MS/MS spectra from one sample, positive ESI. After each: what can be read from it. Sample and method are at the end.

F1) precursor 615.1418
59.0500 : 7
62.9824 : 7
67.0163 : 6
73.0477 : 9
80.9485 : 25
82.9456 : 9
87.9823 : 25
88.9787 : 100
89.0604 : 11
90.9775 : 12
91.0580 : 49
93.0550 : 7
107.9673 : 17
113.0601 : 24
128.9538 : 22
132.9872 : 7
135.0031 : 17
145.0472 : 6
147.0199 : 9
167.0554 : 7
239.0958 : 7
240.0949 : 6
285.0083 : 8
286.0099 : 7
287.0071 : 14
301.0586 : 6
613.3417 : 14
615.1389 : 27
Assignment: Small ions: 93.0550 C3H9O3+, 89.0604 C4H9O2+, 59.0500 C3H7O+. No confident formula. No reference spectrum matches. RT = 157 s

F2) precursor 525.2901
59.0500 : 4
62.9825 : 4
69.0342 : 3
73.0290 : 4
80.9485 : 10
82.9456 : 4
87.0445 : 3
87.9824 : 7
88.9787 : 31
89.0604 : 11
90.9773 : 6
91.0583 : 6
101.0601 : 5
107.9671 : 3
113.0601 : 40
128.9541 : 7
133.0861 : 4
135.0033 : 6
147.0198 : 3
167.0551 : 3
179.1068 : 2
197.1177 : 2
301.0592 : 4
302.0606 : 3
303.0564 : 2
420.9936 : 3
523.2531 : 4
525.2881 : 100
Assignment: Likely formula C24H44O12 ([M+H]+, ion C24H45O12+). RT = 157 s

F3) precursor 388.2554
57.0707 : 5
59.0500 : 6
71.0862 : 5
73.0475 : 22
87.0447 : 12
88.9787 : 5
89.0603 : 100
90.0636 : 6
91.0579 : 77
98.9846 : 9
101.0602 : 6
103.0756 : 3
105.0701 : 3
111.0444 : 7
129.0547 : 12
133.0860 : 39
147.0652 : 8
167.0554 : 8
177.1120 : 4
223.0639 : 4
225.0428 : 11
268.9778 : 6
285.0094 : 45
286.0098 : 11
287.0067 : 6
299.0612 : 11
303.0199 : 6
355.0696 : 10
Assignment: [M+NH4]+ of C16H34O9; a weak lead is Octaethylene glycol, OCCOCCOCCOCCOCCOCCOCCOCCO or something close to it. Some main peaks are unassigned, so the spectrum may be mixed. RT = 157 s

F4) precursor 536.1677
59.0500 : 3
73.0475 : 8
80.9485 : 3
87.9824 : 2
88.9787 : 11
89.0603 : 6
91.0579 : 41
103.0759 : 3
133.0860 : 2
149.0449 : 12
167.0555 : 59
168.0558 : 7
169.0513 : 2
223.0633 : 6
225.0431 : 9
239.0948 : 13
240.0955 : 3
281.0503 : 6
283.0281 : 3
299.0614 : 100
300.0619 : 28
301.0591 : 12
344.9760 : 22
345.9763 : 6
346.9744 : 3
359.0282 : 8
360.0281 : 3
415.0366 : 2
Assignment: Reads as siloxane background ion. Confidence 0.95. RT = 157 s

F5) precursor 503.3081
59.0500 : 4 C3H7O+
62.9824 : 5
67.0161 : 5
73.0292 : 12 C3H5O2+
80.9485 : 12
82.9456 : 5
87.0446 : 13 C4H7O2+
87.9824 : 8
88.9788 : 35
89.0603 : 100 C4H9O2+ (*CCOCCO)
90.0635 : 5
90.9773 : 6
91.0580 : 15
105.0339 : 5 C7H5O+
107.0706 : 3
107.9670 : 5
113.0602 : 21 C6H9O2+
114.0635 : 5
115.0386 : 4
128.9538 : 10
133.0861 : 31
135.0031 : 6
147.0198 : 3
167.0554 : 15 C5H11O6+
175.0754 : 4 C11H11O2+
299.0619 : 7
418.9949 : 15
501.2656 : 3
Assignment: [M+H]+ of C22H46O12, probably undecaethylene glycol, OCCOCCOCCOCCOCCOCCOCCOCCOCCOCCOCCO. A better scan would help confirm this. Confidence 0.77. RT = 158 s.
Structure candidates for C22H46O12 [M+H]+, most likely first: undecaethylene glycol, OCCOCCOCCOCCOCCOCCOCCOCCOCCOCCOCCO: 77%; none of these: 23%

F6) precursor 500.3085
59.0500 : 4
67.0162 : 7
69.0343 : 5 C4H5O+
73.0292 : 5 C3H5O2+
80.9485 : 4
82.9454 : 2
87.0447 : 6 C4H7O2+
87.9822 : 4
88.9788 : 12
89.0603 : 22 C4H9O2+
105.0339 : 3
113.0601 : 100 C6H9O2+
114.0634 : 7
115.0397 : 2
128.9538 : 5
133.0861 : 9
135.0026 : 3
175.0756 : 4
Assignment: Tentatively C=C(C)C(=O)OCCOCCOCCOCCOCCOCCOCCOCCOCCO (C22H42O11, [M+NH4]+). Confidence 0.51. RT = 158 s.
Structure candidates for C22H42O11 [M+NH4]+, most likely first: C=C(C)C(=O)OCCOCCOCCOCCOCCOCCOCCOCCOCCO: 51%; none of these: 49%

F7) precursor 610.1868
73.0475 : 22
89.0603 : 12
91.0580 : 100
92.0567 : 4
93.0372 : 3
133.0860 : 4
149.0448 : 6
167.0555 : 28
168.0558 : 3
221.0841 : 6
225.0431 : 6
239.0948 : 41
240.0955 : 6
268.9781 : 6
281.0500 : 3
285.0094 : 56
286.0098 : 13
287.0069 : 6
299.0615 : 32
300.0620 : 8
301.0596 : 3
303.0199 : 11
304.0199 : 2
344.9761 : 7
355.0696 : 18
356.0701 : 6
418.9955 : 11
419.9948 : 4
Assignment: Reads as siloxane background ion. Confidence 0.95. RT = 158 s

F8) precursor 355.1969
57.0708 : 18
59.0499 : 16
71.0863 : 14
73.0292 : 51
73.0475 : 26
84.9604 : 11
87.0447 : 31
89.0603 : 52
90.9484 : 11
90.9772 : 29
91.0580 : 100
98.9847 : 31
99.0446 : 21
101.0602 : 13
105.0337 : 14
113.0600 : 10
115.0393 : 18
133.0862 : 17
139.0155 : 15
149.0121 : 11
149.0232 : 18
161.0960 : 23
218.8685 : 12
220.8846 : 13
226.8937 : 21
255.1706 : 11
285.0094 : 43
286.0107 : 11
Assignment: Ion formula probably C15H31O9+. The call may need more than this one scan. Some main peaks are unassigned, so the spectrum may be mixed. RT = 158 s

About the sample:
Species: Theonella swinhoei
Instrument: Q Exactive
Strain: yellow chemotype
Dataset: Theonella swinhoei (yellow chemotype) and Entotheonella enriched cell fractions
